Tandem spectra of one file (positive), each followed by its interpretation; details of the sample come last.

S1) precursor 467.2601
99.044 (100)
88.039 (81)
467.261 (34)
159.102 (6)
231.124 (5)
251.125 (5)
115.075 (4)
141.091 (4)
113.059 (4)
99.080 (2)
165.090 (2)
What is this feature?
Best ion formula, uncertain: C23H40NaO8+. A better scan would help confirm this. Confidence 0.61. Observed at 3.9 min.
Assigned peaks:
99.044 = C5H7O2+
115.075 = C6H11O2+
159.102 = C8H15O3+
231.124 = C11H19O5+
251.125 = C12H20NaO4+
467.261 = C23H40NaO8+ precursor

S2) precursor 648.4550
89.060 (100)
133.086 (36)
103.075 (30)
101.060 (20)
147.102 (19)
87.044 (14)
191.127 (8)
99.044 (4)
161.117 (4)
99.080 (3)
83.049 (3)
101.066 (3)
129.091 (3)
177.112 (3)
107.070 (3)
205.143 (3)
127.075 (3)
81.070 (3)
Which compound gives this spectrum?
Ion C30H66NO13+, likely [M+NH4]+ of C30H62O13; structure open. Likely class: Organooxygen compounds. Confidence 0.87. Observed at 3.9 min.
Assigned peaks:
87.044 = C4H7O2+
89.060 = C4H9O2+
99.044 = C5H7O2+
101.060 = C5H9O2+
103.075 = C5H11O2+
133.086 = C6H13O3+
147.102 = C7H15O3+
191.127 = C9H19O4+

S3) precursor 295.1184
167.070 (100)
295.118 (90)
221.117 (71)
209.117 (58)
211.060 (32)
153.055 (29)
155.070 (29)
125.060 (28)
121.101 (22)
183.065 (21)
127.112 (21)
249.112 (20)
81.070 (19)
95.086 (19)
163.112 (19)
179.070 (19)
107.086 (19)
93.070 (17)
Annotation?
Best ion formula, uncertain: C15H19O6+. Confidence 0.79. Observed at 3.9 min.
Candidates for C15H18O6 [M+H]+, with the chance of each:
Tutin, C=C(C)C1C2OC(=O)C1C1(O)C3OC3C3(CO3)C1(C)C2O 0.12
Corianin, C=C(C)C1C2OC(=O)C1C1(O)C3OC3C3(O)COC2C31C 0.04
other 0.84
Assigned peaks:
81.070 = C6H9+
93.070 = C7H9+
95.086 = C7H11+
107.086 = C8H11+
121.101 = C9H13+
125.060 = C7H9O2+
127.112 = C8H15O+
153.055 = C8H9O3+
155.070 = C8H11O3+
163.112 = C11H15O+
167.070 = C9H11O3+
179.070 = C10H11O3+
183.065 = C9H11O4+
209.117 = C12H17O3+
211.060 = C10H11O5+
221.117 = C13H17O3+
249.112 = C14H17O4+
295.118 = C15H19O6+ precursor

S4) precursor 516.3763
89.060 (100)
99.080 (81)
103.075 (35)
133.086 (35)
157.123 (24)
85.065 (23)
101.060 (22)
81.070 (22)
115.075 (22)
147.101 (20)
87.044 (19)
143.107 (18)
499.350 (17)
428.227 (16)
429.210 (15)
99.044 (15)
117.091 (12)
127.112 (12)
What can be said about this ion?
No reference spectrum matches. No confident formula. Neutral losses: NH3 to 499.350. Low-mass fragments fit 157.123 C9H17O2+, 147.101 C7H15O3+, 143.107 C8H15O2+, 133.086 C6H13O3+, 127.112 C8H15O+, 117.091 C6H13O2+, 115.075 C6H11O2+, 103.075 C5H11O2+, 101.060 C5H9O2+, 99.080 C6H11O+, 99.044 C5H7O2+, 89.060 C4H9O2+, 87.044 C4H7O2+, 85.065 C5H9O+, 81.070 C6H9+. Observed at 4.0 min.

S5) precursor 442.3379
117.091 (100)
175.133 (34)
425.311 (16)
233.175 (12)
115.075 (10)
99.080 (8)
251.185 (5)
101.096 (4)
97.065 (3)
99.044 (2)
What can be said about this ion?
Likely PPG (7), CC(O)COC(C)COC(C)COC(C)COC(C)COC(C)COC(C)CO (C21H44O8, [M+NH4]+). Likely class: Organooxygen compounds. Confidence 0.76. Observed at 4.0 min.
Candidates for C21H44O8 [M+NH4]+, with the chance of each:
PPG (7), CC(O)COC(C)COC(C)COC(C)COC(C)COC(C)COC(C)CO 0.76
CC(O)COCC(C)OCC(C)OCC(C)OCC(C)OCC(C)OCC(C)O 0.04
other 0.20
Assigned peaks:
99.080 = C6H11O+
115.075 = C6H11O2+
117.091 = C6H13O2+
175.133 = C9H19O3+
233.175 = C12H25O4+
251.185 = C12H27O5+
425.311 = C21H45O8+

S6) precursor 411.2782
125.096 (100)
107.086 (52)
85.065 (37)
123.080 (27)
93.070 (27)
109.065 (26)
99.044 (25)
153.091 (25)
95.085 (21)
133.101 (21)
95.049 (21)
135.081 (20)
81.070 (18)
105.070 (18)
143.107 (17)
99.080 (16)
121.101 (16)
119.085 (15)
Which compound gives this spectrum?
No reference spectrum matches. No confident formula. Low-mass fragments fit 153.091 C9H13O2+, 143.107 C8H15O2+, 135.081 C9H11O+, 133.101 C10H13+, 125.096 C8H13O+, 123.080 C8H11O+, 121.101 C9H13+, 119.085 C9H11+, 109.065 C7H9O+, 107.086 C8H11+, 105.070 C8H9+, 99.080 C6H11O+, 99.044 C5H7O2+, 95.085 C7H11+, 95.049 C6H7O+, 93.070 C7H9+, 85.065 C5H9O+, 81.070 C6H9+. Observed at 4.0 min.

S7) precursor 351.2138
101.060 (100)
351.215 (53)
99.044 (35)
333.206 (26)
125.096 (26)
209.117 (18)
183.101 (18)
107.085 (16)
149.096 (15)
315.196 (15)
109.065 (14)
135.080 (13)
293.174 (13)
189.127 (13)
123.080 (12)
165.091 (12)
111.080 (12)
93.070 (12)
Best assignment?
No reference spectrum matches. Formula candidates: C18H32NaO5+, score 0.44. Low-mass fragments fit 149.096 C10H13O+, 135.080 C9H11O+, 125.096 C8H13O+, 123.080 C8H11O+, 111.080 C7H11O+, 109.065 C7H9O+, 107.085 C8H11+, 101.060 C5H9O2+, 99.044 C5H7O2+, 93.070 C7H9+. Observed at 4.0 min.

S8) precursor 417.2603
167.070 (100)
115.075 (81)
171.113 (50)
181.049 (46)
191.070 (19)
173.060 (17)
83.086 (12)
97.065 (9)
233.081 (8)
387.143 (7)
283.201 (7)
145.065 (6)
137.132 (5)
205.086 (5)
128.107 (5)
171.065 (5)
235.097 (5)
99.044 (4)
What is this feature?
Best ion formula, uncertain: C23H38NaO5+. Another ion of the same compound would help confirm this. Confidence 0.78. Observed at 4.0 min.
Assigned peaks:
83.086 = C6H11+
97.065 = C6H9O+
99.044 = C5H7O2+
115.075 = C6H11O2+
137.132 = C10H17+
145.065 = C10H9O+
167.070 = C9H11O3+
171.065 = C8H11O4+
173.060 = C11H9O2+
181.049 = C9H9O4+
191.070 = C11H11O3+
205.086 = C12H13O3+
235.097 = C13H15O4+

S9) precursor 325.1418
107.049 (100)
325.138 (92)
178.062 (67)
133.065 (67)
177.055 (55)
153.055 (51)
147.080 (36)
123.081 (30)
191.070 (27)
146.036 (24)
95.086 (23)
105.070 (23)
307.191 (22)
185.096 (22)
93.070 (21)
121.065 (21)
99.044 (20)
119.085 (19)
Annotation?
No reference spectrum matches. Formula candidates: C13H26O7P+, score 0.09. Low-mass fragments fit 153.055 C8H9O3+, 147.080 C10H11O+, 123.081 C8H11O+, 121.065 C8H9O+, 119.085 C9H11+, 107.049 C7H7O+, 105.070 C8H9+, 99.044 C5H7O2+, 95.086 C7H11+, 93.070 C7H9+. Observed at 4.1 min.

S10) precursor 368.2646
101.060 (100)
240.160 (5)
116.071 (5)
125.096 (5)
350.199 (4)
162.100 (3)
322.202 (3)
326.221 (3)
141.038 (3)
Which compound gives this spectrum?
Ion C17H38NO7+, likely [M+NH4]+ of C17H34O7; structure open. A better scan would help confirm this. Confidence 0.90. Observed at 4.1 min.
Candidates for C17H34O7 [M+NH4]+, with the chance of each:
CC(=O)OCC(C)OCC(C)OCC(C)OCC(C)OCC(C)O (in silico) 0.06
CC(=O)OCCCOCCCOCCCOCCCOCCCO (in silico) 0.04
CC(=O)OC(C)COC(C)COC(C)COC(C)COC(C)CO (in silico) 0.03
other 0.87
Assigned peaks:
101.060 = C5H9O2+
125.096 = C8H13O+

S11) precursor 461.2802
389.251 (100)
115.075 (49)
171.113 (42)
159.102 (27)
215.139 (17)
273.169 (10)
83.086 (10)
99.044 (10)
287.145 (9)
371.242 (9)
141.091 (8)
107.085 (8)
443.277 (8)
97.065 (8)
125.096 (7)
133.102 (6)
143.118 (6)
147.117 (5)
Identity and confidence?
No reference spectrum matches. No confident formula. Low-mass fragments fit 171.113 C8H15N2O2+, 159.102 C8H15O3+, 143.118 C7H15N2O+, 141.091 C8H13O2+, 133.102 C10H13+, 125.096 C8H13O+, 115.075 C6H11O2+, 107.085 C8H11+, 99.044 C5H7O2+, 97.065 C6H9O+, 83.086 C6H11+. Observed at 4.1 min.

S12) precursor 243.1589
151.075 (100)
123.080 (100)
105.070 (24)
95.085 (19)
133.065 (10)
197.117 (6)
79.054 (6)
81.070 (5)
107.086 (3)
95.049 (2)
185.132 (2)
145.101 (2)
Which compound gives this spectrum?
Ion C13H23O4+, likely [M+H]+ of C13H22O4; structure open. Confidence 0.92. Observed at 4.1 min.
Assigned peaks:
79.054 = C6H7+
81.070 = C6H9+
95.085 = C7H11+
105.070 = C8H9+
123.080 = C8H11O+
133.065 = C9H9O+
197.117 = C11H17O3+

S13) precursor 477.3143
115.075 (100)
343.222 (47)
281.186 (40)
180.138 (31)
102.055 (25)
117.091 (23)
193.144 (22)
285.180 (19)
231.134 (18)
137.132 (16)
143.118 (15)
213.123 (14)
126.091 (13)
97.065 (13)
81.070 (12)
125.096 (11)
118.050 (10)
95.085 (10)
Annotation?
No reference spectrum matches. No confident formula. Low-mass fragments fit 143.118 C7H15N2O+, 137.132 C10H17+, 126.091 C7H12NO+, 125.096 C8H13O+, 118.050 C4H8NO3+, 117.091 C6H13O2+, 115.075 C6H11O2+, 102.055 C4H8NO2+, 97.065 C6H9O+, 95.085 C7H11+, 81.070 C6H9+. Observed at 4.1 min.

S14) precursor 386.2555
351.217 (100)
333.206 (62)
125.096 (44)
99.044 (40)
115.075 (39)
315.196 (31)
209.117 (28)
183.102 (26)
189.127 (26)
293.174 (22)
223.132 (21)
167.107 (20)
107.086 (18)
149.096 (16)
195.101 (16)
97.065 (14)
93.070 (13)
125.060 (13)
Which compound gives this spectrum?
Best ion formula, uncertain: C20H36NO6+. Confidence 0.85. Observed at 4.1 min.
Assigned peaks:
93.070 = C7H9+
97.065 = C6H9O+
99.044 = C5H7O2+
107.086 = C8H11+
115.075 = C6H11O2+
125.060 = C7H9O2+
125.096 = C8H13O+
149.096 = C10H13O+
167.107 = C10H15O2+
183.102 = C10H15O3+
189.127 = C13H17O+
195.101 = C11H15O3+
209.117 = C12H17O3+
223.132 = C13H19O3+
293.174 = C17H25O4+
315.196 = C20H27O3+
333.206 = C20H29O4+
351.217 = C20H31O5+

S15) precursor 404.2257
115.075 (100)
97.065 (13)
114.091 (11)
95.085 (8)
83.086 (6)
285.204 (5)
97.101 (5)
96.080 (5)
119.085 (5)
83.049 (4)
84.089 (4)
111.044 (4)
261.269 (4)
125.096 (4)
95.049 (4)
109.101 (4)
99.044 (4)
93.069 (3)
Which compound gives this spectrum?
Best ion formula, uncertain: C17H35NNaO8+. Another ion of the same compound would help confirm this. Confidence 0.61. Observed at 4.1 min.
Assigned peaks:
83.049 = C5H7O+
83.086 = C6H11+
95.085 = C7H11+
96.080 = C6H10N+
97.065 = C6H9O+
97.101 = C7H13+
114.091 = C6H12NO+
115.075 = C6H11O2+
119.085 = C9H11+
285.204 = C14H30NaO4+

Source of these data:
Source given for the study: Homo sapiens
Mass spectrometer: Q Exactive
Material: surface swab
Setting: house
Extract: ethanol
Project: Homechem LCMS data
